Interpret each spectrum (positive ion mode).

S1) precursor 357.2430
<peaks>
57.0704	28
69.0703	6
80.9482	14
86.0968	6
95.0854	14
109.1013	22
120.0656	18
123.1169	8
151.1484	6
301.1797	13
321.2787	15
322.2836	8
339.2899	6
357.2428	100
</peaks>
Losses from the precursor: C4H8 to 301.1797. Fragments with one fitting formula: 151.1484 C11H19+, 123.1169 C9H15+, 120.0656 C4H10NO3+, 109.1013 C8H13+, 95.0854 C7H11+, 86.0968 C5H12N+, 69.0703 C5H9+, 57.0704 C4H9+. Possible markers: 86.0968 (leucine or isoleucine immonium). Formula: undetermined. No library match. Eluted at 4.9 min.

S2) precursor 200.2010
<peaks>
55.0547	17 "C4H7+"
69.0702	27 "C5H9+"
70.0655	19 "C4H8N+"
74.0968	22 "C4H12N+"
82.9450	15
83.0857	17 "C6H11+"
84.0809	21 "C5H10N+"
97.1011	12 "C7H13+"
128.9507	28
131.9743	13
135.9456	10
146.9614	20
158.9616	9
200.2011	100 "precursor"
</peaks>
Likely formula C12H25NO ([M+H]+, ion C12H26NO+). Estimated probability 0.98. Eluted at 4.9 min.

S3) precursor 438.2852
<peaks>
57.0704	67 "C4H9+"
71.0860	19 "C5H11+"
80.9482	19
85.1015	13 "C6H13+"
89.0599	41
133.0864	28
205.1067	12 "C9H17O5+"
217.1231	12 "C14H17O2+"
239.1494	15 "C10H23O6+"
245.1177	12
273.1128	31
347.1859	100
361.2379	16 "C22H33O4+ (loss of C2H7NO2)"
421.2598	23 "C24H37O6+ (loss of NH3)"
</peaks>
Likely formula C24H36O6 ([M+NH4]+, ion C24H40NO6+). Estimated probability 0.81. Eluted at 4.9 min.

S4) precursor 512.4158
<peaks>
57.0704	100 "C4H9+"
69.0452	30
71.0859	13 "C5H11+"
80.9482	23
85.1013	20 "C6H13+"
89.0599	89 "C4H9O2+"
133.0863	51 "C6H13O3+"
151.1121	13 "C10H15O+"
177.1124	10 "C8H17O4+"
259.1700	12 "C17H23O2+"
277.1793	8 "C17H25O3+"
287.1645	8
389.2329	9
467.2637	9
</peaks>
Tentatively Dodecylheptaglycol, CCCCCCCCCCCCOCCOCCOCCOCCOCCOCCOCCO or a related isomer (C26H54O8, [M+NH4]+). Likely class: Organooxygen compounds. Estimated probability 0.69. Eluted at 4.9 min.
Possible structures for C26H54O8 [M+NH4]+ (probability): 69% Dodecylheptaglycol, CCCCCCCCCCCCOCCOCCOCCOCCOCCOCCOCCO; 31% something else

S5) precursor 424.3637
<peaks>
57.0704	31 "C4H9+"
71.0859	21 "C5H11+"
73.0652	4 "C4H9O+"
80.9480	3
85.1014	17 "C6H13+"
89.0599	100
97.1014	3
117.0912	2
133.0861	45
151.0970	4
177.1123	9
239.1491	21 "C10H23O6+"
257.2481	4
407.3370	17 "C22H47O6+ (loss of NH3)"
</peaks>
Tentatively Laureth-5, CCCCCCCCCCCCOCCOCCOCCOCCOCCO or a related isomer (C22H46O6, [M+NH4]+). Likely class: Organooxygen compounds. Estimated probability 0.69. Eluted at 4.9 min.
Possible structures for C22H46O6 [M+NH4]+ (probability): 69% Laureth-5, CCCCCCCCCCCCOCCOCCOCCOCCOCCO; 7% CCCCCC(C)CCCCCOCCOCCOCCOCCOCCO; 6% CCCCCCCCC(C)CCOCCOCCOCCOCCOCCO; 3% CCCCCCC(C)CCCCOCCOCCOCCOCCOCCO; 15% something else

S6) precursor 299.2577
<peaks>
57.0704	67 "C4H9+"
67.0547	31 "C5H7+"
69.0703	59 "C5H9+"
71.0860	61 "C5H11+"
80.9480	34
81.0701	74 "C6H9+"
83.0857	76 "C6H11+"
95.0856	99 "C7H11+"
97.1013	53 "C7H13+"
109.1014	31 "C8H13+"
111.1169	37 "C8H15+"
123.1172	51 "C9H15+"
239.1069	100
271.1333	33
</peaks>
Composition C18H35O3+; not identified further. Estimated probability 1.00. Eluted at 4.9 min.

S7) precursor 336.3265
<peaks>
57.0704	50 "C4H9+"
67.0546	38 "C5H7+"
69.0703	54 "C5H9+"
71.0859	41 "C5H11+"
81.0701	81 "C6H9+"
83.0857	60 "C6H11+"
89.0598	100
95.0856	87 "C7H11+"
97.1013	50 "C7H13+"
109.1013	56 "C8H13+"
123.1170	34 "C9H15+"
151.0967	61
301.2885	36 "C22H37+ (loss of H2O + NH3)"
319.3007	53 "C22H39O+ (loss of NH3)"
</peaks>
Tentative composition C22H42NO+. Estimated probability 0.87. Eluted at 4.9 min.

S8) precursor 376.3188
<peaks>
57.0704	12 "C4H9+"
80.9481	2
82.9450	2
121.1013	6 "C9H13+"
145.1013	9 "C11H13+"
153.0911	5 "C9H13O2+"
163.1119	73 "C11H15O+"
167.1066	2
181.1224	4 "C11H17O2+"
247.1340	4
302.1465	4
303.1946	15
359.2592	1
376.3192	100 "precursor"
</peaks>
Tentative composition C24H42NO2+. A better scan would help confirm this. Estimated probability 0.66. Eluted at 5.0 min.

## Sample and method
Source given for the study: environmental samples
Instrument: Q Exactive
Preparation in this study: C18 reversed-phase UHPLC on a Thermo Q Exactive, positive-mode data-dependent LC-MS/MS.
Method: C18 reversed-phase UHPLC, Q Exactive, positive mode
Study: EMP 500 Metabolomics
Keywords: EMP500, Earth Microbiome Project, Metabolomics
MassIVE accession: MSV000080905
